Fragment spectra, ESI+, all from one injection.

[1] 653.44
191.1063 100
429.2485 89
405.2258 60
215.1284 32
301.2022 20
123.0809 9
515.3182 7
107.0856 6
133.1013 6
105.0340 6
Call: Small ions: 133.1013 C10H13+, 123.0809 C8H11O+, 107.0856 C8H11+. Eluted at 18.2 min.

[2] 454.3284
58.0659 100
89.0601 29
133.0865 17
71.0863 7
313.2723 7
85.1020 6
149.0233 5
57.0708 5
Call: Small ions: 133.0865 C6H13O3+, 89.0601 C4H9O2+. Eluted at 18.2 min.

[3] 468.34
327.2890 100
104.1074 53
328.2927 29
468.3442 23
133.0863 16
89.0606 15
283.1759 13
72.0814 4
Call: Small ions: 133.0863 C6H13O3+, 104.1074 C5H14NO+. Eluted at 18.2 min.

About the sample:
Sample origin: Theonella swinhoei
MS platform: Q Exactive
Preparation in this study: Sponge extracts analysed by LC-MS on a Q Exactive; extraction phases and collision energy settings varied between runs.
Sample metadata: material: sponge tissue
Data set: Theonella swinhoei (white chemotype)
